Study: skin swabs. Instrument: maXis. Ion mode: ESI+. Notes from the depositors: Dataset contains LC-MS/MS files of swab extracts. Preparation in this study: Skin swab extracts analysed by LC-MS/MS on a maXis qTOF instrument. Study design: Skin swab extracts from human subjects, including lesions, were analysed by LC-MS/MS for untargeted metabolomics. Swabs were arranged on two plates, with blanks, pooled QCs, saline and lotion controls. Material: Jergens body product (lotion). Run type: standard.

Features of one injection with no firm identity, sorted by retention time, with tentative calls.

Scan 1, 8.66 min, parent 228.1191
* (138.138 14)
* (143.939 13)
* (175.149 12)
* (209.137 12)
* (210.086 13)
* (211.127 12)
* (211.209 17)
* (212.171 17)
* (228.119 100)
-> Ion formula C9H19NNaO4+; adduct and structure open. Another ion of the same compound would help confirm this.

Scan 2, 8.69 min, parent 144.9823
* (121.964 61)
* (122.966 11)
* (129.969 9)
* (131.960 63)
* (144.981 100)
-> Likely iron adduct ion: FeC3H7NO2+. This scan alone may not settle the call.

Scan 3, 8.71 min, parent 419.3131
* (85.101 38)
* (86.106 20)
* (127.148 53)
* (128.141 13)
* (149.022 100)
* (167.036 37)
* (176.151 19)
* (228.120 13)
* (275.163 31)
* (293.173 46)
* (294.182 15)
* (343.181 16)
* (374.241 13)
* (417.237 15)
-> [M+H]+ of C26H42O4; probably Diisononyl phthalate, CC(C)CCCCCCOC(=O)c1ccccc1C(=O)OCCCCCCC(C)C or a near isomer. This scan alone may not settle the call.
Possible structures for C26H42O4 [M+H]+ (probability): Diisononyl phthalate, CC(C)CCCCCCOC(=O)c1ccccc1C(=O)OCCCCCCC(C)C, p=0.35 | Bis(3,5,5-trimethylhexyl) phthalate, CC(CCOC(=O)c1ccccc1C(=O)OCCC(C)CC(C)(C)C)CC(C)(C)C, p=0.12 | bis(3,3-dimethylheptan-2-yl) benzene-1,2-dicarboxylate, CCCCC(C)(C)C(C)OC(=O)c1ccccc1C(=O)OC(C)C(C)(C)CCCC, p=0.06 | bis(4,5,5-trimethylhexyl) benzene-1,2-dicarboxylate, CC(CCCOC(=O)c1ccccc1C(=O)OCCCC(C)C(C)(C)C)C(C)(C)C, p=0.04 | bis(4,6-dimethylheptyl) benzene-1,2-dicarboxylate, CC(C)CC(C)CCCOC(=O)c1ccccc1C(=O)OCCCC(C)CC(C)C, p=0.03 | none of these, p=0.40
Peak assignments: m/z 293.173 C17H25O4+ (C9H18 lost) | m/z 275.163 C17H23O3+ (C9H20O lost) | m/z 149.022 C8H5O3+ | m/z 127.148 C9H19+ | m/z 85.101 C6H13+

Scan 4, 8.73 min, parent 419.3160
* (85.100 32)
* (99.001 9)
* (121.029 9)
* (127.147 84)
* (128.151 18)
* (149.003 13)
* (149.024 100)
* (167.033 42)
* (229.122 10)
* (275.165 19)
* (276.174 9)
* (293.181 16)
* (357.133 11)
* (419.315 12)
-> [M+H]+ of C26H42O4; a weak lead is Diisononyl phthalate, CC(C)CCCCCCOC(=O)c1ccccc1C(=O)OCCCCCCC(C)C or something close to it. Class: Benzene and substituted derivatives.
Possible structures for C26H42O4 [M+H]+ (probability): Diisononyl phthalate, CC(C)CCCCCCOC(=O)c1ccccc1C(=O)OCCCCCCC(C)C, p=0.42 | Bis(3,5,5-trimethylhexyl) phthalate, CC(CCOC(=O)c1ccccc1C(=O)OCCC(C)CC(C)(C)C)CC(C)(C)C, p=0.06 | Di(2,6-dimethyl-4-heptyl) phthalate, CC(C)CC(CC(C)C)OC(=O)c1ccccc1C(=O)OC(CC(C)C)CC(C)C, p=0.03 | bis(4,6-dimethylheptyl) benzene-1,2-dicarboxylate, CC(C)CC(C)CCCOC(=O)c1ccccc1C(=O)OCCCC(C)CC(C)C, p=0.03 | none of these, p=0.46
Peak assignments: m/z 419.315 C26H43O4+ (precursor) | m/z 275.165 C17H23O3+ (C9H20O lost) | m/z 229.122 C15H17O2+ (C11H26O2 lost) | m/z 167.033 C8H7O4+ | m/z 149.024 C8H5O3+ | m/z 127.147 C9H19+ | m/z 121.029 C7H5O2+ | m/z 85.100 C6H13+

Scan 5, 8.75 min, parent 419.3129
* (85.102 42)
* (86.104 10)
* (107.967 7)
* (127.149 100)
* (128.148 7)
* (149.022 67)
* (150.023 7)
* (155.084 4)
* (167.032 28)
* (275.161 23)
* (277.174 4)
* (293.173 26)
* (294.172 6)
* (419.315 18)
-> [M+H]+ of C26H42O4; a weak lead is Diisononyl phthalate, CC(C)CCCCCCOC(=O)c1ccccc1C(=O)OCCCCCCC(C)C or something close to it. Class: Benzene and substituted derivatives.
Possible structures for C26H42O4 [M+H]+ (probability): Diisononyl phthalate, CC(C)CCCCCCOC(=O)c1ccccc1C(=O)OCCCCCCC(C)C, p=0.43 | Bis(3,5,5-trimethylhexyl) phthalate, CC(CCOC(=O)c1ccccc1C(=O)OCCC(C)CC(C)(C)C)CC(C)(C)C, p=0.06 | Di(2,6-dimethyl-4-heptyl) phthalate, CC(C)CC(CC(C)C)OC(=O)c1ccccc1C(=O)OC(CC(C)C)CC(C)C, p=0.03 | bis(4,6-dimethylheptyl) benzene-1,2-dicarboxylate, CC(C)CC(C)CCCOC(=O)c1ccccc1C(=O)OCCCC(C)CC(C)C, p=0.03 | none of these, p=0.45
Peak assignments: m/z 419.315 C26H43O4+ (precursor) | m/z 293.173 C17H25O4+ (C9H18 lost) | m/z 275.161 C17H23O3+ (C9H20O lost) | m/z 167.032 C8H7O4+ | m/z 155.084 C12H11+ | m/z 149.022 C8H5O3+ | m/z 127.149 C9H19+ | m/z 85.102 C6H13+

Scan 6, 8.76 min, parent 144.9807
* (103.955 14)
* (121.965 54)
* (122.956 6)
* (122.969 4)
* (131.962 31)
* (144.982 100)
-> Reads as inorganic or metal-containing ion.

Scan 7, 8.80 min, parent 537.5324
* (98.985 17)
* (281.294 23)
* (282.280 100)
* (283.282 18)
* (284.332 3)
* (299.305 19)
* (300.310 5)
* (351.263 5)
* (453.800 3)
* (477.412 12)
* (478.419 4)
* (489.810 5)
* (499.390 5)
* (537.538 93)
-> [M+H]+ of C34H68N2O2; a weak lead is N-[2-(hexadecanoylamino)ethyl]hexadecanamide, CCCCCCCCCCCCCCCC(=O)NCCNC(=O)CCCCCCCCCCCCCCC or something close to it. This scan alone may not settle the call.
Possible structures for C34H68N2O2 [M+H]+ (probability): N-[2-(hexadecanoylamino)ethyl]hexadecanamide, CCCCCCCCCCCCCCCC(=O)NCCNC(=O)CCCCCCCCCCCCCCC, p=0.63 | none of these, p=0.37
Peak assignments: m/z 537.538 C34H69N2O2+ (precursor) | m/z 299.305 C18H39N2O+ | m/z 282.280 C18H36NO+ | m/z 281.294 C18H37N2+

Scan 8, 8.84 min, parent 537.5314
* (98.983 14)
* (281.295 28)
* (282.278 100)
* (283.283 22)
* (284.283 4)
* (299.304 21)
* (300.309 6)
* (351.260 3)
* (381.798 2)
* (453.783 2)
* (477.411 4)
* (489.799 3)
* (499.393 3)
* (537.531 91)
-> [M+H]+ of C34H68N2O2; a weak lead is N-[2-(hexadecanoylamino)ethyl]hexadecanamide, CCCCCCCCCCCCCCCC(=O)NCCNC(=O)CCCCCCCCCCCCCCC or something close to it. This scan alone may not settle the call.
Possible structures for C34H68N2O2 [M+H]+ (probability): N-[2-(hexadecanoylamino)ethyl]hexadecanamide, CCCCCCCCCCCCCCCC(=O)NCCNC(=O)CCCCCCCCCCCCCCC, p=0.61 | none of these, p=0.39
Peak assignments: m/z 537.531 C34H69N2O2+ (precursor) | m/z 299.304 C18H39N2O+ | m/z 282.278 C18H36NO+ | m/z 281.295 C18H37N2+

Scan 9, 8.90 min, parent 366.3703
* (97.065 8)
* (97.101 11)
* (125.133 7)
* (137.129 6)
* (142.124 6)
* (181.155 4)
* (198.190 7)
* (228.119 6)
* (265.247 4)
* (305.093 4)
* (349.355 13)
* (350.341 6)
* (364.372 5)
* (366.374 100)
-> Fragments with one fitting formula: 125.133 C9H17+, 97.101 C7H13+. Formula: undetermined. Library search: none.

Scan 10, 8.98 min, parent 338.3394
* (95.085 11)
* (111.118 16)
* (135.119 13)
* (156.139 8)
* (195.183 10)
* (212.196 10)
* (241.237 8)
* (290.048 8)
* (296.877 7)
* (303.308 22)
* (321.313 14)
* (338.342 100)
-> Ion formula probably C22H44NO+.

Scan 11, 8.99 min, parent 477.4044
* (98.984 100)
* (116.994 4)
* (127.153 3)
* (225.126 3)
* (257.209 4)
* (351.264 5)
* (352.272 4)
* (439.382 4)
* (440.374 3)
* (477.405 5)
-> Tentative formulas, best first: C27H58O4P+ (score 0.10, explains 64%). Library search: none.

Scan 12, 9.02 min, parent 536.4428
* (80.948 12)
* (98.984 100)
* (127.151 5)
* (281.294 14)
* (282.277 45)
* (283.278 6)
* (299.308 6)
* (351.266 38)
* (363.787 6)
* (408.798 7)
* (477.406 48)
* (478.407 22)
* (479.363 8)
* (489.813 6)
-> Tentative formulas, best first: C29H63NO5P+ (score 0.09, explains 60%). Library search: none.

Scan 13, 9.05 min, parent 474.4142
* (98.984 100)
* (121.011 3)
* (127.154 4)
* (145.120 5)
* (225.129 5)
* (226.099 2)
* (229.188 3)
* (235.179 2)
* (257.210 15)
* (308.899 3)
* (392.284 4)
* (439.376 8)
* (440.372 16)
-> Ion formula probably C27H56NO5+. Much of the strong signal is not assigned to this ion.

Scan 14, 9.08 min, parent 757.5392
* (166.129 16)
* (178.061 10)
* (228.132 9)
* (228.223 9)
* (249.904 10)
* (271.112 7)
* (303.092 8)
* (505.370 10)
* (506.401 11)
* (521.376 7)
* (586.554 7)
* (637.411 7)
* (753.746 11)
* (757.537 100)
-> Ion formula probably C40H78NaO11+. Another ion of the same compound would help confirm this.

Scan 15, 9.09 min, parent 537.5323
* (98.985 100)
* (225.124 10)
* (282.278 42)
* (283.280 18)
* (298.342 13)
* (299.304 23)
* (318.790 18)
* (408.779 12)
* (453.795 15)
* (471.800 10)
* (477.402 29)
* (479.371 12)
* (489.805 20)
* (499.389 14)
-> Ion formula probably C34H69N2O2+. This scan alone may not settle the call.
